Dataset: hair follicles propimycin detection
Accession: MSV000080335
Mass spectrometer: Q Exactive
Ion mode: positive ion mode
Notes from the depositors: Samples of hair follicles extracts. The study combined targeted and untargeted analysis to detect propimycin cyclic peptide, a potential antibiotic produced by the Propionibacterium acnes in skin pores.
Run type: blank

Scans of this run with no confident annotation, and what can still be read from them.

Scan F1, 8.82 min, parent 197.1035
strong (>30%): 179.0928 [C8H11N4O+ loss of H2O] 155.0929 [C6H11N4O+ loss of C2H2O] 137.0823 [C6H9N4+ loss of C2H4O2] 113.0822 [C4H9N4+ loss of C4H4O2] 110.0714 [C5H8N3+ loss of C3H5NO2] 151.0981 [C7H11N4+ loss of CH2O2]
medium (5-30%): 197.1034 [precursor] 158.0591 180.0962 96.0565 [C4H6N3+] 85.0769 [C4H9N2+] 159.0686 171.0687 117.0334 95.0864 138.0679 97.0769 [C5H9N2+] 112.0881 100.0766 [C5H10NO+ loss of C3H3N3O] 138.1042 153.1151 156.0979 152.1033
weak (<5%): 98.0720 [C4H8N3+ loss of C4H5NO2] 111.0926 [C6H11N2+ loss of C2H2N2O2] 95.0609 [C5H7N2+] 157.0519 120.0565
What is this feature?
Ion C8H13N4O2+, likely [M+H]+ of C8H12N4O2; structure open. Confidence 0.87.

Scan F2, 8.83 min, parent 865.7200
strong (>30%): 865.7260 [precursor]
medium (5-30%): 81.0701 [C6H9+] 83.0864 [C6H11+] 109.1019 [C8H13+] 95.0861 [C7H11+] 97.1019 [C7H13+] 551.5099 121.1021 [C9H13+] 799.6870
weak (<5%): 549.5013 85.0773 566.5491 93.0705 [C7H9+] 124.0698 241.1347 163.0656 85.1021 [C6H13+] 125.0190 75.8735 115.0367 [C3H8NaO3+] 105.0308 [C5H6NaO+]
Identity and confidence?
Ion formula probably C54H98NaO6+.

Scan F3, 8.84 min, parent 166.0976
strong (>30%): 125.0822 124.0870 [C6H10N3+ loss of C2H2O]
medium (5-30%): 166.0975 [precursor] 83.0605 [C4H7N2+ loss of C4H5NO] 122.0713 [C6H8N3+ loss of C2H4O]
weak (<5%): 107.0604 148.0869 150.1026 109.0761
What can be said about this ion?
Ion C8H12N3O+, likely [M+H]+ of C8H11N3O; structure open. A better scan would help confirm this. Confidence 0.82.
Candidates for C8H11N3O [M+H]+, with the chance of each: 8% N-(2,5-dimethylpyrimidin-4-yl)acetamide, CC(=O)Nc1nc(C)ncc1C (in silico); 4% CC(=O)Nc1cnc(C)nc1C (in silico); 3% CC(=O)Nc1nc(C)cnc1C (in silico); 85% not listed

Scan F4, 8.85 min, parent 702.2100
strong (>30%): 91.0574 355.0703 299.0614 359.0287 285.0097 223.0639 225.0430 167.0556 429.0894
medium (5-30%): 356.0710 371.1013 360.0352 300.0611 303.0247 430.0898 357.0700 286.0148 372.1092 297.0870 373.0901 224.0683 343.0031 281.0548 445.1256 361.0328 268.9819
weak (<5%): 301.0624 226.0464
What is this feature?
Likely siloxane background ion. Confidence 0.95.

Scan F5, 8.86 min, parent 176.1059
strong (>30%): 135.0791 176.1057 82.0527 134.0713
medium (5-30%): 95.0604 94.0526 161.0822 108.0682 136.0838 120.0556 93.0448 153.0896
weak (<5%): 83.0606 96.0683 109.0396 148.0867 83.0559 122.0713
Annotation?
Ion formula probably C9H15NNaO+. Another ion of the same compound would help confirm this. Confidence 0.84.

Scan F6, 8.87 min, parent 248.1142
strong (>30%): 161.0823 [C8H9N4+ loss of C3H5NO2] 179.0928 [C8H11N4O+ loss of C3H3NO] 137.0822 [C6H9N4+] 220.1196 [C10H14N5O+ loss of CO]
medium (5-30%): 124.0869 [C6H10N3+] 207.0874 [C9H11N4O2+ loss of C2H3N] 162.0868 165.0771 [C7H9N4O+ loss of C4H5NO] 180.0973 202.1095 [C10H12N5+ loss of CH2O2] 95.0604 [C5H7N2+] 120.0557 [C6H6N3+] 221.1221
weak (<5%): 138.0872 205.1228
What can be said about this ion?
Ion formula probably C11H14N5O2+. Confidence 0.61.

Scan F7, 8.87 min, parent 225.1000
strong (>30%): 179.0929 [C8H11N4O+ loss of CH2O2] 137.0822 [C6H9N4+ loss of C3H4O3] 165.0773 [C7H9N4O+ loss of C2H4O2] 183.0877 [C7H11N4O2+ loss of C2H2O] 113.0823 [C4H9N4+] 155.0927 [C6H11N4O+ loss of C3H2O2]
medium (5-30%): 90.9767 197.1033 [C8H13N4O2+ loss of CO] 161.9697 141.0773 [C5H9N4O+ loss of C4H4O2] 180.0985 117.9799 161.0822 [C8H9N4+ loss of CH2O2 + H2O] 186.0800 95.0614 [C5H7N2+] 116.9733 96.0566 [C4H6N3+] 114.9575 159.0685 180.0793 120.0571 145.0526 200.0955
weak (<5%): 95.0861 [C7H11+] 81.0703 [C6H9+] 138.0872 110.0723 109.1022
Annotation?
Ion C9H13N4O3+, likely [M+H]+ of C9H12N4O3; structure open. Confidence 0.76.

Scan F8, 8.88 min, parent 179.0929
strong (>30%): 137.0822 [C6H9N4+ loss of C2H2O]
medium (5-30%): 95.0604 [C5H7N2+ loss of C3H4N2O] 179.0928 [precursor] 138.0862 120.0558 [C6H6N3+ loss of C2H5NO] 110.0713 [C5H8N3+ loss of C3H3NO]
weak (<5%): 96.0558 [C4H6N3+ loss of C4H5NO] 161.0823 81.0450 138.1020 122.0712 136.0871 138.0662 139.0741 97.0762 97.0398 139.0979
Best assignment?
Ion C8H11N4O+, likely [M+H]+ of C8H10N4O; structure open. Confidence 0.83.

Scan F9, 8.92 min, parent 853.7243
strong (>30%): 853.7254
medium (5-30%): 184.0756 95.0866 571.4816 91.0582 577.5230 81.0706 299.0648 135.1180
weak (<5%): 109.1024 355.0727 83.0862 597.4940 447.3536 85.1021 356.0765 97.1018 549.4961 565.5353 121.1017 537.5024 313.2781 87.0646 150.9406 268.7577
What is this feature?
Low-mass fragments fit 135.1180 C10H15+, 121.1017 C9H13+, 109.1024 C8H13+, 97.1018 C7H13+, 95.0866 C7H11+, 85.1021 C6H13+, 83.0862 C6H11+, 81.0706 C6H9+. No formula scored well. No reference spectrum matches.

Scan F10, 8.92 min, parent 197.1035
strong (>30%): 179.0928 [C8H11N4O+ loss of H2O] 155.0928 [C6H11N4O+ loss of C2H2O] 137.0823 [C6H9N4+ loss of C2H4O2] 113.0822 [C4H9N4+ loss of C4H4O2] 110.0713 [C5H8N3+ loss of C3H5NO2] 151.0979 [C7H11N4+ loss of CH2O2] 197.1033 [precursor]
medium (5-30%): 158.0593 112.0872 [C5H10N3+ loss of C3H3NO2] 180.0983 96.0567 [C4H6N3+] 159.0683 171.0685 85.0768 [C4H9N2+] 95.0614 [C5H7N2+] 97.0768 [C5H9N2+] 157.0530 138.0681 95.0866 111.0928 [C6H11N2+ loss of C2H2N2O2] 100.0767 [C5H10NO+ loss of C3H3N3O] 156.0976 81.0707 [C6H9+] 153.1147 [C7H13N4+ loss of CO2]
weak (<5%): 155.0699 98.0719 138.0871 117.0336
Which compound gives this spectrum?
Ion C8H13N4O2+, likely [M+H]+ of C8H12N4O2; structure open. Confidence 0.87.

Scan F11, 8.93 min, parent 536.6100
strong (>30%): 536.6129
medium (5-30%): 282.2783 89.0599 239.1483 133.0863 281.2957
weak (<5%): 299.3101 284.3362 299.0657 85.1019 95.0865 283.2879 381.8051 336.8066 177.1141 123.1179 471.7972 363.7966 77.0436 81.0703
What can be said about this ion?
Low-mass fragments fit 95.0865 C7H11+, 89.0599 C4H9O2+, 85.1019 C6H13+. Possible markers: 89.0599 (polyethylene glycol unit). No formula scored well. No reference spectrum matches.

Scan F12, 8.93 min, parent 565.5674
strong (>30%): 282.2784 [C18H36NO+] 310.3151 309.3258 [C20H41N2+]
medium (5-30%): 281.2950 [C18H37N2+] 299.3052 [C18H39N2O+] 311.3131 283.2819 327.3356 [C20H43N2O+] 565.5692 [precursor] 328.3456
weak (<5%): 300.3139 219.1934
What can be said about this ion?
[M+H]+ of C36H72N2O2; probably N-[2-(hexadecanoylamino)ethyl]octadecanamide, CCCCCCCCCCCCCCCCCC(=O)NCCNC(=O)CCCCCCCCCCCCCCC or a near isomer. Likely class: Fatty Acyls. Confidence 0.73.
Candidates for C36H72N2O2 [M+H]+, with the chance of each: 73% N-[2-(hexadecanoylamino)ethyl]octadecanamide, CCCCCCCCCCCCCCCCCC(=O)NCCNC(=O)CCCCCCCCCCCCCCC; 27% not listed

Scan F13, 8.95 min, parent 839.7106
strong (>30%): 839.7094 [precursor]
medium (5-30%): 95.0856 [C7H11+] 81.0708 [C6H9+] 121.1027 [C9H13+] 83.0863 [C6H11+] 97.1024 [C7H13+] 109.1023 [C8H13+]
weak (<5%): 85.1019 [C6H13+] 585.4953 123.1180 [C9H15+] 111.0816 [C7H11O+] 583.4780 558.4694 559.4771 [C36H63O4+] 93.0707 [C7H9+] 748.6105 653.2900 550.7443 488.3665 294.2960 80.0536 79.0550 [C6H7+] 342.9995
Identity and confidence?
Ion formula probably C52H96NaO6+.

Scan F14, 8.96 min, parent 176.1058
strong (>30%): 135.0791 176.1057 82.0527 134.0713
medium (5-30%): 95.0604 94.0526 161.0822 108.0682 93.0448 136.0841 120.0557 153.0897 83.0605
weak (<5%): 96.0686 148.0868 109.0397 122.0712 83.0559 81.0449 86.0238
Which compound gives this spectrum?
Ion formula probably C9H15NNaO+. Another ion of the same compound would help confirm this. Confidence 0.60.

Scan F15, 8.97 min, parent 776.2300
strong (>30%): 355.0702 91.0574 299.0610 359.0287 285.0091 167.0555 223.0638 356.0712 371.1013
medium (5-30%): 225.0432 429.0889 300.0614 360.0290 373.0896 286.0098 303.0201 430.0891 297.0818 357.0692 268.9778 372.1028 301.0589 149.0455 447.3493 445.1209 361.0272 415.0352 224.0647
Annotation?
Likely siloxane background ion. Confidence 0.95.

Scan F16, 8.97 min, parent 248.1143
strong (>30%): 161.0823 [C8H9N4+ loss of C3H5NO2] 179.0928 [C8H11N4O+ loss of C3H3NO] 137.0822 [C6H9N4+] 220.1194 [C10H14N5O+ loss of CO]
medium (5-30%): 207.0876 [C9H11N4O2+ loss of C2H3N] 162.0860 165.0775 [C7H9N4O+ loss of C4H5NO] 124.0870 [C6H10N3+] 95.0606 [C5H7N2+] 180.0968 120.0571 202.1118
weak (<5%): 221.1258 138.0873
Which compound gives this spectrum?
Ion formula probably C11H14N5O2+. Confidence 0.61.

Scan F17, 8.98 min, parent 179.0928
strong (>30%): 137.0822 [C6H9N4+ loss of C2H2O]
medium (5-30%): 95.0604 [C5H7N2+ loss of C3H4N2O] 179.0928 [precursor] 138.0863 120.0557 [C6H6N3+ loss of C2H5NO] 96.0556 [C4H6N3+ loss of C4H5NO] 110.0713 [C5H8N3+ loss of C3H3NO]
weak (<5%): 138.1021 161.0821 [C8H9N4+ loss of H2O] 122.0713 [C6H8N3+ loss of C2H3NO] 136.0870 [C7H10N3+ loss of HNCO] 81.0449 139.0974 138.0661 97.0761 97.0397 162.1026 112.0872 99.0553
What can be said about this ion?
Ion C8H11N4O+, likely [M+H]+ of C8H10N4O; structure open. Confidence 0.84.

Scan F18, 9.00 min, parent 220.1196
strong (>30%): 179.0929 [C8H11N4O+ loss of C2H3N] 137.0823 [C6H9N4+ loss of C4H5NO] 178.1088 [C8H12N5+ loss of C2H2O] 220.1194 [precursor]
medium (5-30%): 161.0828 [C8H9N4+ loss of C2H5NO] 110.0726 136.0872 [C7H10N3+ loss of C3H4N2O] 124.0873 [C6H10N3+ loss of C4H4N2O] 95.0606 [C5H7N2+] 96.0567 [C4H6N3+] 180.0984 112.0882 202.1119 120.0571 83.0614 [C4H7N2+] 134.0727 151.0998 197.1064 122.0723 [C6H8N3+ loss of C4H6N2O] 177.1157 175.1004 109.0775 [C6H9N2+] 97.0771 [C5H9N2+] 98.0720 [C4H8N3+] 111.0928 [C6H11N2+] 138.1036 [C7H12N3+ loss of C3H2N2O]
weak (<5%): 203.1313 162.1041 [C9H12N3+ loss of CH2N2O]
What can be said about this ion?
Ion formula C10H14N5O+; adduct and structure open. A better scan would help confirm this. Confidence 0.96.

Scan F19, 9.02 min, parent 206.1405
strong (>30%): 137.0822 [C6H9N4+ loss of C4H7N] 179.0928 123.0793 164.0954 163.0979 [C8H11N4+ loss of C2H5N] 165.1135 [C8H13N4+ loss of C2H3N] 122.0714 [C6H8N3+ loss of C4H8N2] 161.0823 [C8H9N4+ loss of C2H7N]
medium (5-30%): 188.1058 166.0497 206.1433 148.0871 [C8H10N3+ loss of C2H6N2] 165.0789 124.0874 [C6H10N3+ loss of C4H6N2] 95.0605 [C5H7N2+] 82.0528 164.1206 150.0661 123.0665 [C5H7N4+ loss of C5H9N] 83.0606 [C4H7N2+] 110.0714 [C5H8N3+ loss of C5H8N2] 165.0919 189.1134 [C10H13N4+ loss of NH3] 120.0557 [C6H6N3+ loss of C4H10N2] 112.0870 [C5H10N3+ loss of C5H6N2] 109.0761 [C6H9N2+ loss of C4H7N3] 97.0760 [C5H9N2+] 187.1004
Identity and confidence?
Ion formula probably C10H16N5+. Confidence 0.68.
